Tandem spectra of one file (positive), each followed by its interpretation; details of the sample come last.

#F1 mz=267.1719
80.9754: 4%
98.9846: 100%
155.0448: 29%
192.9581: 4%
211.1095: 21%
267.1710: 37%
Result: Candidate ion formulas, none certain: C12H28O4P+, score 0.30. Mass differences fit C4H8 to 211.1095. Fragments with one fitting formula: 155.0448 C6H7N2O3+. It comes off at 67 s.

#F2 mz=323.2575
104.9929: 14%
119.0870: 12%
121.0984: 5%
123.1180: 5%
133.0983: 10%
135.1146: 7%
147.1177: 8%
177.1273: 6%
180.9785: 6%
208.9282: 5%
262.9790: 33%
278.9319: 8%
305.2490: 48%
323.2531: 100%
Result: No confident match or formula. It comes off at 69 s.

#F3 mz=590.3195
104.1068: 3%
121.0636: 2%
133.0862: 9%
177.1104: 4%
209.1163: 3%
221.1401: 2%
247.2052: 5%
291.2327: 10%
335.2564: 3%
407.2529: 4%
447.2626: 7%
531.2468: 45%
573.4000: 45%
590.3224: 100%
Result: Probably LPC 22:6, C30H50NO7P, as [M+Na]+. It comes off at 79 s.
Fragment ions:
m/z 104.1068 C5H14NO+
m/z 121.0636 C8H9O+
m/z 209.1163 C12H17O3+
m/z 247.2052 C17H27O+
m/z 291.2327 C19H31O2+
m/z 531.2468 C27H41NaO7P+ (C3H9N lost)
m/z 590.3224 precursor

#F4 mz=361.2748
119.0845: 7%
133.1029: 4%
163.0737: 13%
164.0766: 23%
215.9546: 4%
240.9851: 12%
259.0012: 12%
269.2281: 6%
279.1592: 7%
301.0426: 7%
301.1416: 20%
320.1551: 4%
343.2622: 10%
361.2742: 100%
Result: Mass differences fit H2O to 343.2622. Fragments with one fitting formula: 119.0845 C9H11+. It comes off at 80 s.

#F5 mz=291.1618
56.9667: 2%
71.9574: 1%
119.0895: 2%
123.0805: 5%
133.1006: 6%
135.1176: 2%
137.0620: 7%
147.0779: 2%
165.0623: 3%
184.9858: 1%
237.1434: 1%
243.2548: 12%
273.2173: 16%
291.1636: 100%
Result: Fragments with one fitting formula: 133.1006 C10H13+. It comes off at 83 s.

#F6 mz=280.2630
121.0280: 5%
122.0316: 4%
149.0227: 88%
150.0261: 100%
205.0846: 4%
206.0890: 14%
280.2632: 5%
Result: Ion formula probably C18H34NO+. The call may need more than this one scan. Some main peaks are unassigned, so the spectrum may be mixed. It comes off at 85 s.

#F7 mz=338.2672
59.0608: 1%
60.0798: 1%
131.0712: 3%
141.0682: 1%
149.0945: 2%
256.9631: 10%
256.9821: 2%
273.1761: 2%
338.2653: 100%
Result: Fragments with one fitting formula: 60.0798 C3H10N+, 59.0608 C2H7N2+. It comes off at 90 s.

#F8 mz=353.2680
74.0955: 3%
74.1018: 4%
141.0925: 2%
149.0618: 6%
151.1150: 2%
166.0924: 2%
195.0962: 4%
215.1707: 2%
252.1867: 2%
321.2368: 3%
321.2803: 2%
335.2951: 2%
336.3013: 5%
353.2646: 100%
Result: Fragments with one fitting formula: 74.0955 C4H12N+. It comes off at 90 s.

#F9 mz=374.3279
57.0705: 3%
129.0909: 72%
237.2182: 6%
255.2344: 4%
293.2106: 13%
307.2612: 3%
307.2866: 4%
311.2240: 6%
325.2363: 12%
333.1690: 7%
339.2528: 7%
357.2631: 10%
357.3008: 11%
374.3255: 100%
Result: Candidate ion formulas, none certain: C21H44NO4+, score 0.55. Top candidate: [M+NH4]+ of C21H40O4. Under C21H44NO4+: fragment formulas: 357.3008 C21H41O4+, 307.2612 C20H35O2+, 129.0909 C7H13O2+. Mass differences fit NH3 to 357.3008. It comes off at 93 s.

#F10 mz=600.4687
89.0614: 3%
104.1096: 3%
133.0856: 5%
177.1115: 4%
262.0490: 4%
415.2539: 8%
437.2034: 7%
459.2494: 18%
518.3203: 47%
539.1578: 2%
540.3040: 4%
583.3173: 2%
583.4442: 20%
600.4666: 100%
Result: Composition C30H66NO10+; not identified further. It comes off at 97 s.

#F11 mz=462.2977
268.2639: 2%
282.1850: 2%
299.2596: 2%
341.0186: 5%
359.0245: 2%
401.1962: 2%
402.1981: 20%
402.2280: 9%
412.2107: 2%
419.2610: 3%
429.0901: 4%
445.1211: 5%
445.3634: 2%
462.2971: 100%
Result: Ion formula probably C23H45NO6P+. This ion alone may not settle the call. It comes off at 110 s.

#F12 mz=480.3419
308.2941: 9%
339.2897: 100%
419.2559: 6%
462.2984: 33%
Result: Ion formula probably C24H51NO6P+. It comes off at 114 s.
Fragment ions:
m/z 308.2941 C20H38NO+
m/z 339.2897 C21H39O3+

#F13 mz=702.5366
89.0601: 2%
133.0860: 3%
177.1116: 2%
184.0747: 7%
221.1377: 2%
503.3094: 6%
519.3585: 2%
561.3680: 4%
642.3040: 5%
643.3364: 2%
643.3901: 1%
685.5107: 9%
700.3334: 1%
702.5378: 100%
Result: Mass differences fit NH3 to 685.5107. Fragments with one fitting formula: 133.0860 C6H13O3+, 89.0601 C4H9O2+. Commonly read as 133.0860 (polyethylene glycol unit), 89.0601 (polyethylene glycol unit), though other structures fit. It comes off at 115 s.

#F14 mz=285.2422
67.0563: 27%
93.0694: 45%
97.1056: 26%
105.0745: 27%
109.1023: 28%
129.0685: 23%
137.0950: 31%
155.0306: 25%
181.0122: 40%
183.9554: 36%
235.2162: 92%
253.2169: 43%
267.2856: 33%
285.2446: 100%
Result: C17H33O3+; most likely C17H32O3 as [M+H]+. No structure assigned. It comes off at 115 s.

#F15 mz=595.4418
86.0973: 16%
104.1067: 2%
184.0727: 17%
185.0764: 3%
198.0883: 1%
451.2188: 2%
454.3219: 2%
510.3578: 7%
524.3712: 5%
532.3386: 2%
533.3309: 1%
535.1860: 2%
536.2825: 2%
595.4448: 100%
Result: Fragments with one fitting formula: 104.1067 C5H14NO+, 86.0973 C5H12N+. It comes off at 125 s.

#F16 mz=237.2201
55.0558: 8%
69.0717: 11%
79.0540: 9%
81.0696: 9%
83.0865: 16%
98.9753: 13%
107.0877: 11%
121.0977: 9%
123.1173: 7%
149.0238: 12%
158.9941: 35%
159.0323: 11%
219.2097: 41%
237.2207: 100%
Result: Ion formula probably C16H29O+. It comes off at 129 s.

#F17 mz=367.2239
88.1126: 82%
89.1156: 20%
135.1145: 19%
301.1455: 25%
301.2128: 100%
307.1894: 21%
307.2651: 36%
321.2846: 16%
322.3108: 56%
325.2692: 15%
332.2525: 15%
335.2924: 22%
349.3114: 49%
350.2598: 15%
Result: Fragments with one fitting formula: 88.1126 C5H14N+. It comes off at 133 s.

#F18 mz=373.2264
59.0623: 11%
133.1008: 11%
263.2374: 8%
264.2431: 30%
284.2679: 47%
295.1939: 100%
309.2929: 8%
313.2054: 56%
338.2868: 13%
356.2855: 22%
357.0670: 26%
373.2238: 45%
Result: Mass differences fit C2H4O2 to 313.2054. Fragments with one fitting formula: 133.1008 C10H13+. It comes off at 135 s.

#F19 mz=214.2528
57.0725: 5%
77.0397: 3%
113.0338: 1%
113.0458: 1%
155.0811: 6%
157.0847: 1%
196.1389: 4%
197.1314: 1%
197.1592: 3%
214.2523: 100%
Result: Ion formula probably C14H32N+. It comes off at 136 s.

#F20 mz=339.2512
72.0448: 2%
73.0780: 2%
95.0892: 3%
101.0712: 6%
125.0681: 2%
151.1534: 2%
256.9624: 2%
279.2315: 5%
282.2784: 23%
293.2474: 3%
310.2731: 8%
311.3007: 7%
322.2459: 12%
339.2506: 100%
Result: Fragments with one fitting formula: 101.0712 C4H9N2O+, 72.0448 C3H6NO+. It comes off at 137 s.

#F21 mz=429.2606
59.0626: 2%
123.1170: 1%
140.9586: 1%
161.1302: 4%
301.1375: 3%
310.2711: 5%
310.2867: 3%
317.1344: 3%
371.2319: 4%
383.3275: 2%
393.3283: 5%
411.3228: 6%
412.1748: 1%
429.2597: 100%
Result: Ion formula probably C21H37N2O7+. The call may need more than this one scan. It comes off at 138 s.

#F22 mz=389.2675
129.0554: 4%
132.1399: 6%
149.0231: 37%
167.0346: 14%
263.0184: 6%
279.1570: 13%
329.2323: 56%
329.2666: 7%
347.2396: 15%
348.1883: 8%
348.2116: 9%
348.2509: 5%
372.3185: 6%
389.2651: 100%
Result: C24H37O4+; most likely C24H36O4 as [M+H]+. No structure assigned. It comes off at 140 s.

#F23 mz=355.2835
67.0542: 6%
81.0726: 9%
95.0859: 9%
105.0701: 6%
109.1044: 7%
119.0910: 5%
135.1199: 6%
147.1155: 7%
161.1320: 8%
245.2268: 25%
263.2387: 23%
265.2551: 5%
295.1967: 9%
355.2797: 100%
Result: Fragments with one fitting formula: 105.0701 C8H9+, 95.0859 C7H11+, 67.0542 C5H7+. It comes off at 144 s.

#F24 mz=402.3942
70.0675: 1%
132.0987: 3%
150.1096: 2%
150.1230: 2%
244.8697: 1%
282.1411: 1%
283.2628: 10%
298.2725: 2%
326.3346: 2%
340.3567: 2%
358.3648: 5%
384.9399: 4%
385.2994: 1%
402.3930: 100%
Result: Fragments with one fitting formula: 150.1230 C5H16N3O2+. It comes off at 145 s.

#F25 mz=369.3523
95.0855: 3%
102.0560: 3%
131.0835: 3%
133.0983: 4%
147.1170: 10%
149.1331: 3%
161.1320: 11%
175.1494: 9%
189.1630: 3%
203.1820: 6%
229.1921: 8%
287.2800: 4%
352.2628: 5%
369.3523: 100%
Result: Composition C27H45+; not identified further. It comes off at 176 s.

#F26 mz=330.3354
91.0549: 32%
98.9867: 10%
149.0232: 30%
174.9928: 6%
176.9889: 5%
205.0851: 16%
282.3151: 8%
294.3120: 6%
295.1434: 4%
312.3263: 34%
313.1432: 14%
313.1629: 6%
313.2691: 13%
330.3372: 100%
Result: Ion formula probably C20H44NO2+. It comes off at 183 s.

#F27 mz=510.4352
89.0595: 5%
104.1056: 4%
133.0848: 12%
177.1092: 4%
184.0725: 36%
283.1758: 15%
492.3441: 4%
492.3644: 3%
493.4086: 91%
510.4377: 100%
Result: Mass differences fit NH3 to 493.4086. Fragments with one fitting formula: 89.0595 C4H9O2+. It comes off at 184 s.

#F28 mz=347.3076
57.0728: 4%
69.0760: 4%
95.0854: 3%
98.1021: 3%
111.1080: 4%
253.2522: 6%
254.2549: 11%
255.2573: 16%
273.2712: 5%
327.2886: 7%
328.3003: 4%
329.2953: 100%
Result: Ion formula probably C20H41O4+. What was isolated is the M+2 isotope of that ion. It comes off at 191 s.

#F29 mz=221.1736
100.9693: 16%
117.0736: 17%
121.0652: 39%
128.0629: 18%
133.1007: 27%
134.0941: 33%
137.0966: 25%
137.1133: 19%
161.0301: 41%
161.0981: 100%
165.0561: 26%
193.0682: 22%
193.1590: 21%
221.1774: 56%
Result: No confident match or formula. It comes off at 201 s.

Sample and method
Organism or sample type: Homo sapiens
Strain: Huh7 Lok cell line
Method: QTOF positive mode
Material: cells
Time: 24 h
Medium: delipidated serum DMEM
Genotype: empty vector
Treatment: oleic acid
Dose: 200 uM
Dataset: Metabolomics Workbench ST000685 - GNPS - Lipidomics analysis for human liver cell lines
